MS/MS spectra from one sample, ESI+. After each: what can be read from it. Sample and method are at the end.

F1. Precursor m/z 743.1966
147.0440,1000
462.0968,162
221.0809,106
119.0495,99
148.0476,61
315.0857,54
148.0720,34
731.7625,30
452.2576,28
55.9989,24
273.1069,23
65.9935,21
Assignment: Ion formula probably C39H35O15+. It comes off at 5.1 min.
Annotated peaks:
- 119.0495 = C8H7O+
- 147.0440 = C9H7O2+
- 221.0809 = C12H13O4+
- 315.0857 = C17H15O6+
- 462.0968 = C25H18O9+•

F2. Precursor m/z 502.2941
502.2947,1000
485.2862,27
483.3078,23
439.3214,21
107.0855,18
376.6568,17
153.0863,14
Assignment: Ion formula probably C27H45NNaO4S+. Another ion of the same compound would help confirm this. It comes off at 5.1 min.

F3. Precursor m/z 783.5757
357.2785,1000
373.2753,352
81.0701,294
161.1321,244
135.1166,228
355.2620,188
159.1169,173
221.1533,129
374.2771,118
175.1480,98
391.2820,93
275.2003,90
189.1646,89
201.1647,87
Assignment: Ion formula probably C48H79O8+. It comes off at 5.2 min.
Ranked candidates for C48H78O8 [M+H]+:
- 8% CC(CCC(=O)O)C1CCC2C3C(O)CC4CC(OC(=O)CCC(C)C5CCC6C7C(O)CC8CC(O)CCC8(C)C7CC(O)C56C)CCC4(C)C3CCC12C
- 3% CC(CCC(=O)OC1CCC2(C)C(C1)CC(O)C1C2CC(O)C2(C)C(C(C)CCC(=O)O)CCC12)C1CCC2C3CCC4CC(O)CCC4(C)C3CC(O)C12C
- 89% other
Annotated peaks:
- 81.0701 = C6H9+
- 135.1166 = C10H15+
- 159.1169 = C12H15+
- 161.1321 = C12H17+
- 175.1480 = C13H19+
- 189.1646 = C14H21+
- 201.1647 = C15H21+
- 221.1533 = C14H21O2+
- 275.2003 = C18H27O2+
- 357.2785 = C24H37O2+
- 373.2753 = C24H37O3+

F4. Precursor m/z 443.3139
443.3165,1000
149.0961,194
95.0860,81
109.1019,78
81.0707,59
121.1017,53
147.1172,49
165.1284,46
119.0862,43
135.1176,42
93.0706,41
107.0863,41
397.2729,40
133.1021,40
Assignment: Ion formula probably C28H43O4+. It comes off at 5.2 min.
Annotated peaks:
- 81.0707 = C6H9+
- 93.0706 = C7H9+
- 95.0860 = C7H11+
- 107.0863 = C8H11+
- 109.1019 = C8H13+
- 119.0862 = C9H11+
- 121.1017 = C9H13+
- 133.1021 = C10H13+
- 135.1176 = C10H15+
- 147.1172 = C11H15+
- 149.0961 = C10H13O+
- 165.1284 = C11H17O+
- 397.2729 = C26H37O3+
- 443.3165 = C28H43O4+ precursor

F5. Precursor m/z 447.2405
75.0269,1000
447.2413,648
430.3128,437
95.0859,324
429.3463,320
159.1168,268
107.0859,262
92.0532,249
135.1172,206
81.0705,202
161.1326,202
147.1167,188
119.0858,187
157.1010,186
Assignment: Low-mass fragments fit 161.1326 C12H17+, 159.1168 C12H15+, 157.1010 C12H13+, 147.1167 C11H15+, 135.1172 C10H15+, 119.0858 C9H11+, 107.0859 C8H11+, 95.0859 C7H11+, 81.0705 C6H9+. It comes off at 5.3 min.

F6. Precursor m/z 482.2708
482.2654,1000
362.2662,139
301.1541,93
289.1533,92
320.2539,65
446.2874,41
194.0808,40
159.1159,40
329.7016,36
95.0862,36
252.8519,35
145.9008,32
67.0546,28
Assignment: Low-mass fragments fit 95.0862 C7H11+, 67.0546 C5H7+. It comes off at 5.3 min.

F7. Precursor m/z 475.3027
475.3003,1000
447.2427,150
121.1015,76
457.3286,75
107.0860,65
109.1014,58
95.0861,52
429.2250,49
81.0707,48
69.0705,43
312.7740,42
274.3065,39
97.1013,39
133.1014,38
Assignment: Low-mass fragments fit 133.1014 C10H13+, 121.1015 C9H13+, 109.1014 C8H13+, 107.0860 C8H11+, 97.1013 C7H13+, 95.0861 C7H11+, 69.0705 C5H9+. It comes off at 5.4 min.

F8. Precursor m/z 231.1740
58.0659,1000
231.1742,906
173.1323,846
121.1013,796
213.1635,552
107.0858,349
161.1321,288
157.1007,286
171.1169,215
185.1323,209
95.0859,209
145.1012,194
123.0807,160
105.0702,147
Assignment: Ion formula C16H23O+; adduct and structure open. It comes off at 5.4 min.
Annotated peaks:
- 95.0859 = C7H11+
- 105.0702 = C8H9+
- 107.0858 = C8H11+
- 121.1013 = C9H13+
- 123.0807 = C8H11O+
- 145.1012 = C11H13+
- 157.1007 = C12H13+
- 161.1321 = C12H17+
- 171.1169 = C13H15+
- 173.1323 = C13H17+
- 185.1323 = C14H17+
- 213.1635 = C16H21+
- 231.1742 = C16H23O+ precursor

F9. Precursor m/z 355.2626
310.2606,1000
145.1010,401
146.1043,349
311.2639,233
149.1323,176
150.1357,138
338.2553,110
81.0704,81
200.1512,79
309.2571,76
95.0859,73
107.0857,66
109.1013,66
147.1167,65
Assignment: Ion formula probably C24H35O2+. Much of the strong signal is not assigned to this ion. It comes off at 5.4 min.

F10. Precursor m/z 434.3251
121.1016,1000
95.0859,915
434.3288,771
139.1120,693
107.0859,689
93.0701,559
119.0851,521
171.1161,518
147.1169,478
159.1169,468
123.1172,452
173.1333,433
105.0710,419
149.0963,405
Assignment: Ion formula probably C26H44NO4+. It comes off at 5.5 min.
Annotated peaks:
- 93.0701 = C7H9+
- 95.0859 = C7H11+
- 105.0710 = C8H9+
- 107.0859 = C8H11+
- 119.0851 = C9H11+
- 121.1016 = C9H13+
- 123.1172 = C9H15+
- 139.1120 = C9H15O+
- 147.1169 = C11H15+
- 149.0963 = C10H13O+
- 159.1169 = C12H15+
- 171.1161 = C13H15+
- 173.1333 = C13H17+
- 434.3288 = C26H44NO4+ precursor

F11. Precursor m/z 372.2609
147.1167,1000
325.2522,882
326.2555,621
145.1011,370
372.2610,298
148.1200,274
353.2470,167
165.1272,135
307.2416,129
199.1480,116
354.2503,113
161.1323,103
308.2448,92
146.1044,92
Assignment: Ion formula probably C24H35O3+. What was isolated is the M+1 isotope of that ion. It comes off at 5.5 min.

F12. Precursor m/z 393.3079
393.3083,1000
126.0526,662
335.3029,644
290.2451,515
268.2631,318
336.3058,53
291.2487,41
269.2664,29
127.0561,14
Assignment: Likely Myristamidopropyl betaine, CCCCCCCCCCCCCC(=O)NCCC[N+](C)(C)CC(=O)[O-] or a close isomer (C21H42N2O3, [M+Na]+). It comes off at 5.5 min.
Ranked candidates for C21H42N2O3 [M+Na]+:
- 74% Myristamidopropyl betaine, CCCCCCCCCCCCCC(=O)NCCC[N+](C)(C)CC(=O)[O-]
- 26% other
Annotated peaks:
- 126.0526 = C4H9NNaO2+
- 268.2631 = C17H34NO+
- 290.2451 = C17H33NNaO+
- 335.3029 = C19H40N2NaO+
- 393.3083 = C21H42N2NaO3+ precursor

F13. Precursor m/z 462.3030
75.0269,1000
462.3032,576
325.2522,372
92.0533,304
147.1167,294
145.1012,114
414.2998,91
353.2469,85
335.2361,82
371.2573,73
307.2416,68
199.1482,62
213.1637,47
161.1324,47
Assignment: Likely formula C27H43NO3S ([M+H]+, ion C27H44NO3S+). It comes off at 5.7 min.
Annotated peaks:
- 75.0269 = C3H7S+
- 92.0533 = C3H10NS+
- 145.1012 = C11H13+
- 147.1167 = C11H15+
- 161.1324 = C12H17+
- 199.1482 = C15H19+
- 213.1637 = C16H21+
- 307.2416 = C23H31+
- 325.2522 = C23H33O+
- 335.2361 = C24H31O+
- 353.2469 = C24H33O2+
- 371.2573 = C24H35O3+
- 414.2998 = C26H40NO3+
- 462.3032 = C27H44NO3S+ precursor

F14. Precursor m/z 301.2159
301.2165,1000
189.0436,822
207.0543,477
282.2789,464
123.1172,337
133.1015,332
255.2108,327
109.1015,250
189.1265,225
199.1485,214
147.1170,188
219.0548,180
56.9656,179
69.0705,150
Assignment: Ion formula C20H29O2+; adduct and structure open. It comes off at 5.8 min.
Annotated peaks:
- 69.0705 = C5H9+
- 109.1015 = C8H13+
- 123.1172 = C9H15+
- 133.1015 = C10H13+
- 147.1170 = C11H15+
- 199.1485 = C15H19+
- 255.2108 = C19H27+
- 301.2165 = C20H29O2+ precursor

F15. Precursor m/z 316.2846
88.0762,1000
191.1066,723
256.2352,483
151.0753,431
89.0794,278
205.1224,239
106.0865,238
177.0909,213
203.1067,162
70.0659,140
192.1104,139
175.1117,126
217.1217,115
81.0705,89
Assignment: Ion formula C18H38NO3+; adduct and structure open. Much of the strong signal is not assigned to this ion. It comes off at 5.9 min.

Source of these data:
Organism: Rattus norvegicus
Acquired on: Q Exactive
Preparation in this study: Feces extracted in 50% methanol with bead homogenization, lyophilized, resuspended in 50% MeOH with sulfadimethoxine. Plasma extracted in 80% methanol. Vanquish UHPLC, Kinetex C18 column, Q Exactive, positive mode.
Sleep: ad libitum
Treatment: prebiotic diet (GOS and polydextrose)
Strain: Sprague Dawley
Latitude and longitude as deposited: 42.06 N, 87.67 W
Method: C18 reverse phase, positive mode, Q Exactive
Time: time point 3
Material: feces
Extract: methanol-water methanol-water (1:1)
Title: ONR Primary - Stool and Plasma
